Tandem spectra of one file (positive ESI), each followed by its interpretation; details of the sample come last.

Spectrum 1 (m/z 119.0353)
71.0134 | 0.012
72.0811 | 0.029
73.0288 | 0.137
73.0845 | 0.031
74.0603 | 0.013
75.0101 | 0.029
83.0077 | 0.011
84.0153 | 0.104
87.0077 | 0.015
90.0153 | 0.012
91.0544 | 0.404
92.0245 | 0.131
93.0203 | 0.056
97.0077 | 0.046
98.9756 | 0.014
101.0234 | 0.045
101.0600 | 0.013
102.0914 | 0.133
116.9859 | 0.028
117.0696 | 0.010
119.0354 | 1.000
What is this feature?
Composition C5H3N4+; not identified further. A better scan would help confirm this. RT = 2.6 min

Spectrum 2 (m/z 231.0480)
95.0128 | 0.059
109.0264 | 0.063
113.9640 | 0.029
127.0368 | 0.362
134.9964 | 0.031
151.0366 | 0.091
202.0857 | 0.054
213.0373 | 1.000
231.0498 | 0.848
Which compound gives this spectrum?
Best ion formula, uncertain: C7H12NaO7+. RT = 2.6 min.
Chance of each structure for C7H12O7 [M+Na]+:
O=C1OC(C(O)C(O)CO)C(O)C1O (13%)
other (87%)
Peaks:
231.0498: C7H12NaO7+ (precursor)
213.0373: C7H10NaO6+ (loss of H2O)
151.0366: C6H8NaO3+ (loss of CH4O4)
127.0368: C4H8NaO3+
109.0264: C4H6NaO2+
95.0128: C5H3O2+

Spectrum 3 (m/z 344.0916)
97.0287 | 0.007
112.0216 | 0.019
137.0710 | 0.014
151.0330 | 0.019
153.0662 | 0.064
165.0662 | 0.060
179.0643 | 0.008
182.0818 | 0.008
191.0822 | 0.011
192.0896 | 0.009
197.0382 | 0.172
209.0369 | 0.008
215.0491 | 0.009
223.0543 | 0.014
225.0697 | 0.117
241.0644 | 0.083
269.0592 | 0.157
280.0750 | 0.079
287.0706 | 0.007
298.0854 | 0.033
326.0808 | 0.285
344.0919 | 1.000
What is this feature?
C13H18N3O6S+; most likely C13H17N3O6S as [M+H]+. No structure assigned. RT = 2.6 min.
Peaks:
344.0919: C13H18N3O6S+ (precursor)
326.0808: C13H16N3O5S+ (loss of H2O)
298.0854: C12H16N3O4S+ (loss of CH2O2)
280.0750: C12H14N3O3S+ (loss of CH2O2 + H2O)
269.0592: C11H13N2O4S+ (loss of C2H5NO2)
241.0644: C10H13N2O3S+
225.0697: C10H13N2O2S+
223.0543: C10H11N2O2S+
197.0382: C8H9N2O2S+
165.0662: C8H9N2O2+
153.0662: C7H9N2O2+
151.0330: C7H7N2S+
137.0710: C7H9N2O+
112.0216: C5H6NS+

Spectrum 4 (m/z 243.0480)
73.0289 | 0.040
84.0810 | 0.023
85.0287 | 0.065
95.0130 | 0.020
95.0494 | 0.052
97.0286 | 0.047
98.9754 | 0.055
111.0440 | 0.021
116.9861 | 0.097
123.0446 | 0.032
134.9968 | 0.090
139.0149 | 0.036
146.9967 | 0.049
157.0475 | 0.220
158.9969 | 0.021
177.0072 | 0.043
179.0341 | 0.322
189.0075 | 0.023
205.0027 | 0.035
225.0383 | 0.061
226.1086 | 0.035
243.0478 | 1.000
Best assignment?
Best ion formula, uncertain: C8H12NaO7+. RT = 2.7 min

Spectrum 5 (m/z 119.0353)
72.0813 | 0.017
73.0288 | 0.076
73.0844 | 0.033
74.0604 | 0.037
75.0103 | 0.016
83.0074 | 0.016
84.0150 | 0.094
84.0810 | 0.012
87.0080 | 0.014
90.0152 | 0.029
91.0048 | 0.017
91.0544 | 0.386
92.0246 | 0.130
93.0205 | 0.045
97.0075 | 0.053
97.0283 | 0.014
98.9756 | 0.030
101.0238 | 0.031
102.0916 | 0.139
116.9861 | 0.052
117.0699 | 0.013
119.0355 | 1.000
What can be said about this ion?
Composition C5H3N4+; not identified further. This ion alone may not settle the call. RT = 2.7 min

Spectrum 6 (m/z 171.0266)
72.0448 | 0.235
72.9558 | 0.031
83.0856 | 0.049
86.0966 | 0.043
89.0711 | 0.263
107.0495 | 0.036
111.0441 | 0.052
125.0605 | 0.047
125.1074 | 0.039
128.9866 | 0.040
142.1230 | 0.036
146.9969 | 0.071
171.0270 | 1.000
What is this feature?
Not annotated. RT = 2.7 min

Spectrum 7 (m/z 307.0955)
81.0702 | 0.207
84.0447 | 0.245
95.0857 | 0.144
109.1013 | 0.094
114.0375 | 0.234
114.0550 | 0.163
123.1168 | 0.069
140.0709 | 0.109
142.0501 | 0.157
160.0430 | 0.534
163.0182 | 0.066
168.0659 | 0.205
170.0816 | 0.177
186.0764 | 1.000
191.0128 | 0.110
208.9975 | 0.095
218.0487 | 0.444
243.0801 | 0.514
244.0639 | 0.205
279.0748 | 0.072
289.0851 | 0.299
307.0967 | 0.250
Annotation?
Best ion formula, uncertain: C11H19N2O6S+. RT = 2.8 min.
Peaks:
307.0967: C11H19N2O6S+ (precursor)
289.0851: C11H17N2O5S+ (loss of H2O)
244.0639: C10H14NO4S+ (loss of CH5NO2)
243.0801: C10H15N2O3S+ (loss of CH2O2 + H2O)
218.0487: C8H12NO4S+ (loss of C3H7NO2)
191.0128: C5H7N2O4S+
186.0764: C8H12NO4+
170.0816: C8H12NO3+
168.0659: C8H10NO3+
163.0182: C4H7N2O3S+
160.0430: C6H10NO2S+
142.0501: C6H8NO3+
140.0709: C7H10NO2+
123.1168: C9H15+
114.0550: C5H8NO2+
114.0375: C5H8NS+
109.1013: C8H13+
95.0857: C7H11+
84.0447: C4H6NO+
81.0702: C6H9+

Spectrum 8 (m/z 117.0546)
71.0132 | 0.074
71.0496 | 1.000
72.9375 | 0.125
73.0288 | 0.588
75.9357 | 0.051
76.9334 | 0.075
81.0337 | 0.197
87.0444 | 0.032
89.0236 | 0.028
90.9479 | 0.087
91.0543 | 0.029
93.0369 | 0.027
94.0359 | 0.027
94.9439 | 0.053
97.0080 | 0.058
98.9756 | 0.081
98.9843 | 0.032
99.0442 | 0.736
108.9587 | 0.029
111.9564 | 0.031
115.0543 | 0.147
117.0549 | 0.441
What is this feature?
C5H9O3+; most likely C5H8O3 as [M+H]+. No structure assigned. RT = 2.8 min.
Peaks:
117.0549: C5H9O3+ (precursor)
99.0442: C5H7O2+ (loss of H2O)
81.0337: C5H5O+ (loss of 2 H2O)
73.0288: C3H5O2+ (loss of C2H4O)
71.0496: C4H7O+ (loss of CH2O2)
71.0132: C3H3O2+ (loss of C2H6O)

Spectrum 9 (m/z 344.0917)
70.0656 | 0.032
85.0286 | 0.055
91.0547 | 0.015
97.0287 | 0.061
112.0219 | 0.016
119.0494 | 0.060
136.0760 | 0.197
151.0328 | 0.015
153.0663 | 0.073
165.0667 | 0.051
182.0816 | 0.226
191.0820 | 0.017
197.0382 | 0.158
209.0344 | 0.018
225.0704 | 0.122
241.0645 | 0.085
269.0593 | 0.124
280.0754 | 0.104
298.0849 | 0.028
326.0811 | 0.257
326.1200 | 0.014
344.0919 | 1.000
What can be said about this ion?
Best ion formula, uncertain: C13H18N3O6S+. A better scan would help confirm this. RT = 2.8 min.
Peaks:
344.0919: C13H18N3O6S+ (precursor)
326.0811: C13H16N3O5S+ (loss of H2O)
298.0849: C12H16N3O4S+ (loss of CH2O2)
280.0754: C12H14N3O3S+ (loss of CH2O2 + H2O)
269.0593: C11H13N2O4S+ (loss of C2H5NO2)
241.0645: C10H13N2O3S+
225.0704: C10H13N2O2S+
197.0382: C8H9N2O2S+
191.0820: C10H11N2O2+
182.0816: C9H12NO3+
165.0667: C8H9N2O2+
153.0663: C7H9N2O2+
151.0328: C7H7N2S+
136.0760: C8H10NO+
119.0494: C8H7O+
112.0219: C5H6NS+
97.0287: C5H5O2+
91.0547: C7H7+
85.0286: C4H5O2+
70.0656: C4H8N+

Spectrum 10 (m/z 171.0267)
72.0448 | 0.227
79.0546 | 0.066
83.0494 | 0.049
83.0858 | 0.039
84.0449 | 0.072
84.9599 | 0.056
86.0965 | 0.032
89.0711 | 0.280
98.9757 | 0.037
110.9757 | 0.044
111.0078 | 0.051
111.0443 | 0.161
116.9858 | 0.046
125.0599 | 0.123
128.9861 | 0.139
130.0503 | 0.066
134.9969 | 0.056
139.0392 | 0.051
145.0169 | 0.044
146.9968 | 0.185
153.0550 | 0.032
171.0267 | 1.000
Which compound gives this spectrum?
Not annotated. RT = 2.9 min

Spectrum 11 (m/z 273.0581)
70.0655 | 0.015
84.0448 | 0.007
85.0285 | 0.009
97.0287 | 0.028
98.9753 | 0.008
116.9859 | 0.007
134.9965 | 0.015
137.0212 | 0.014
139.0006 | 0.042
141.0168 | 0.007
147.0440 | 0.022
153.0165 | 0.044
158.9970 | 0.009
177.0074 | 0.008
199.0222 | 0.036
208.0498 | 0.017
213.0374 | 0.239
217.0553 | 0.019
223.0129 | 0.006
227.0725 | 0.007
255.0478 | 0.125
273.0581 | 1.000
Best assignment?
C9H14NaO8+; most likely C9H14O8 as [M+Na]+. No structure assigned. RT = 2.9 min.
Peaks:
273.0581: C9H14NaO8+ (precursor)
255.0478: C9H12NaO7+ (loss of H2O)
213.0374: C7H10NaO6+ (loss of C2H4O2)
199.0222: C6H8NaO6+ (loss of C3H6O2)
153.0165: C5H6NaO4+
147.0440: C9H7O2+
139.0006: C4H4NaO4+
137.0212: C5H6NaO3+
97.0287: C5H5O2+

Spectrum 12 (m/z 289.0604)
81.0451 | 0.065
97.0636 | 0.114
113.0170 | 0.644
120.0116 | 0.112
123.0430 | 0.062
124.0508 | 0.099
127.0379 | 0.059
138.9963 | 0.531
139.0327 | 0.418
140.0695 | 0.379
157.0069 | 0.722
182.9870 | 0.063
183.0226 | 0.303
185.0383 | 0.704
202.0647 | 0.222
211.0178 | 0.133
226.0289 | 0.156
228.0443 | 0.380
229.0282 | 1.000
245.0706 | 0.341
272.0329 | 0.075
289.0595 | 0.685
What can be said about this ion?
C9H13N4O5S+; most likely C9H12N4O5S as [M+H]+. No structure assigned. RT = 2.9 min.
Peaks:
289.0595: C9H13N4O5S+ (precursor)
272.0329: C9H10N3O5S+ (loss of NH3)
245.0706: C8H13N4O3S+ (loss of CO2)
229.0282: C8H9N2O4S+ (loss of CH4N2O)
228.0443: C8H10N3O3S+ (loss of CH3NO2)
226.0289: C8H8N3O3S+ (loss of CH5NO2)
211.0178: C8H7N2O3S+ (loss of CH6N2O2)
202.0647: C7H12N3O2S+ (loss of C2HNO3)
185.0383: C7H9N2O2S+
183.0226: C7H7N2O2S+
157.0069: C5H5N2O2S+
140.0695: C5H8N4O+•
139.0327: C6H7N2S+
138.9963: C5H3N2OS+
124.0508: C5H6N3O+
120.0116: C3H6NO2S+
113.0170: C4H5N2S+
81.0451: C4H5N2+

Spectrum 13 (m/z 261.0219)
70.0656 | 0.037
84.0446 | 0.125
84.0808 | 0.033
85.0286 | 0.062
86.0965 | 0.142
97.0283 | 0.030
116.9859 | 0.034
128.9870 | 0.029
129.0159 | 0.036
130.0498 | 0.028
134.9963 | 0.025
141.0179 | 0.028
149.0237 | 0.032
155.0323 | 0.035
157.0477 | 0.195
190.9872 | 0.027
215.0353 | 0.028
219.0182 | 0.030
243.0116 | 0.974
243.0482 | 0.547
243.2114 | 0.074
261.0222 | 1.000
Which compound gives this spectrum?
Precursor loses H2O to 243.0116. RT = 3.0 min

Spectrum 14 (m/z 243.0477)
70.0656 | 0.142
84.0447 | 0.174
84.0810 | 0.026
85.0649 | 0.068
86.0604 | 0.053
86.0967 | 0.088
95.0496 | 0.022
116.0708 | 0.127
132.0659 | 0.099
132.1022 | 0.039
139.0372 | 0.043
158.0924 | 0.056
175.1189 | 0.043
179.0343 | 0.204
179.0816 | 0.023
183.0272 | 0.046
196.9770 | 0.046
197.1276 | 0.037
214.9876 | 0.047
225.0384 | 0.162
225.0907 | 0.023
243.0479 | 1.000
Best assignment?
Precursor loses H2O to 225.0384, C2H4O2 to 183.0272. By mass alone: 85.0649 C5H9O+, 84.0447 C4H6NO+. Often a marker: 84.0447 (glutamate or glutamine fragment); isomers are possible. RT = 3.0 min

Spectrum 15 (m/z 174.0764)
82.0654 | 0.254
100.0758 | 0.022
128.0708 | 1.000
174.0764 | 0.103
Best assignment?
C7H12NO4+; most likely C7H11NO4 as [M+H]+. No structure assigned. Class: Carboxylic acids and derivatives. RT = 3.1 min.
Peaks:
174.0764: C7H12NO4+ (precursor)
128.0708: C6H10NO2+ (loss of CH2O2)
82.0654: C5H8N+ (loss of C2H4O4)

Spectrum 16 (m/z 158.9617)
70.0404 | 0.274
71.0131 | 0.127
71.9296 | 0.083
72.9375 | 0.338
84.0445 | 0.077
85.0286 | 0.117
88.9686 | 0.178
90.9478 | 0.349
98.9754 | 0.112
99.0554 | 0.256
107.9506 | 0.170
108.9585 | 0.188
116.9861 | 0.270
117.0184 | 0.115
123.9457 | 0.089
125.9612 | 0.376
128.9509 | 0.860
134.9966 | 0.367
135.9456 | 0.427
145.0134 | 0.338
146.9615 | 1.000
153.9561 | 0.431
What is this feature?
Reads as inorganic or metal-containing ion. RT = 3.1 min

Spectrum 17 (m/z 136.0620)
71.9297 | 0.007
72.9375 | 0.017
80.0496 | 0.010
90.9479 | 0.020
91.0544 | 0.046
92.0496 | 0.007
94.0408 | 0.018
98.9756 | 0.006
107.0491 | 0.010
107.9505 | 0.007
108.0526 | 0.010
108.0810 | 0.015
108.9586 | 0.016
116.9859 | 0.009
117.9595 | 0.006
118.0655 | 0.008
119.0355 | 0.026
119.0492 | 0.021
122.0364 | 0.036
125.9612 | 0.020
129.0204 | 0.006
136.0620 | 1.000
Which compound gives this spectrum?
Composition C5H6N5+; not identified further. RT = 3.2 min

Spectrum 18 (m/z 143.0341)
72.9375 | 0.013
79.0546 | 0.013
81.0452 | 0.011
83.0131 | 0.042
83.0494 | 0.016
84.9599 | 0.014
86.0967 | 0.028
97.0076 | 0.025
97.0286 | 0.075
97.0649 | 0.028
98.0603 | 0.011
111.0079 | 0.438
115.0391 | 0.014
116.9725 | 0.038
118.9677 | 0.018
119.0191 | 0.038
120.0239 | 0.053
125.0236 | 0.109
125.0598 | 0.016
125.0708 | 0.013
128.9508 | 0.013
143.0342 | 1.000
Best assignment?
C6H7O4+; most likely C6H6O4 as [M+H]+. No structure assigned. RT = 3.3 min.
Peaks:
143.0342: C6H7O4+ (precursor)
125.0236: C6H5O3+ (loss of H2O)
111.0079: C5H3O3+ (loss of CH4O)
97.0286: C5H5O2+ (loss of CH2O2)
83.0131: C4H3O2+ (loss of C2H4O2)

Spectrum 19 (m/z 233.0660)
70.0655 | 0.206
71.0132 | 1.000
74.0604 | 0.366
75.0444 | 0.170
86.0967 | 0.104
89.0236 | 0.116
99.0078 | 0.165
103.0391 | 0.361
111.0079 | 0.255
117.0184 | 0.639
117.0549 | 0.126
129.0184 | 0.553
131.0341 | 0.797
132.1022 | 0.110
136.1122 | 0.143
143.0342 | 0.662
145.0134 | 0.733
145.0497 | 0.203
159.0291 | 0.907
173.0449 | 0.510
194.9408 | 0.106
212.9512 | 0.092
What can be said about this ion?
Precursor loses C2H4O2 to 173.0449, C6H10O5 to 71.0132. By mass alone: 159.0291 C6H7O5+, 145.0134 C5H5O5+, 143.0342 C6H7O4+, 117.0549 C5H9O3+, 111.0079 C5H3O3+, 103.0391 C4H7O3+, 99.0078 C4H3O3+, 89.0236 C3H5O3+, 75.0444 C3H7O2+, 74.0604 C3H8NO+, 71.0132 C3H3O2+, 70.0655 C4H8N+. Often a marker: 70.0655 (proline immonium); isomers are possible. RT = 3.3 min

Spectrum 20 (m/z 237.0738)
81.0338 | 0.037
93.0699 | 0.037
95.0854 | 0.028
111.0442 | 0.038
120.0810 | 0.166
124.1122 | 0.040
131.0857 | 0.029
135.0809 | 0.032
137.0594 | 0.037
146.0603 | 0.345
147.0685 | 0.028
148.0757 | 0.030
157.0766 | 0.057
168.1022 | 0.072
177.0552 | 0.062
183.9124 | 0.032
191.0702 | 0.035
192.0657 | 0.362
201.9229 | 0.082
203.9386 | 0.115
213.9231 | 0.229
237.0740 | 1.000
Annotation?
By mass alone: 157.0766 C10H9N2+, 135.0809 C9H11O+, 111.0442 C6H7O2+, 95.0854 C7H11+, 93.0699 C7H9+, 81.0338 C5H5O+. RT = 3.3 min

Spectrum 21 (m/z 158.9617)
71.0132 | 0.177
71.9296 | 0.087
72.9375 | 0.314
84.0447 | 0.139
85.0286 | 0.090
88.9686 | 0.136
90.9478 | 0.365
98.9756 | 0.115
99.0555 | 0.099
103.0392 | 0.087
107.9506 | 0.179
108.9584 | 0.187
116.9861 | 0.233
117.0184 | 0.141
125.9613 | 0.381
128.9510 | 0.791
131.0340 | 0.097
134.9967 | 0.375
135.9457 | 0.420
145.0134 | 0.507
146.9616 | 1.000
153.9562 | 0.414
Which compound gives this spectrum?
Reads as inorganic or metal-containing ion. RT = 3.3 min

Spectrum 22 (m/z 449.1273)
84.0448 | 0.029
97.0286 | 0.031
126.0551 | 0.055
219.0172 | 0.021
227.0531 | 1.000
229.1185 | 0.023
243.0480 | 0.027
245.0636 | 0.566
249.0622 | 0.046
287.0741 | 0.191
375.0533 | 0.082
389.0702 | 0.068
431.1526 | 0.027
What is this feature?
Precursor loses C6H10O5 to 287.0741. By mass alone: 126.0551 C6H8NO2+. RT = 3.4 min

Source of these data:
Source given for the study: Solanum lycopersicum
Acquired on: Q Exactive
Sample: extract: methanol-water (1:1); method: Scherzo column, positive ESI, Q Exactive; material: soil
Project: Tomato Endophyte Positive Mode
Accession: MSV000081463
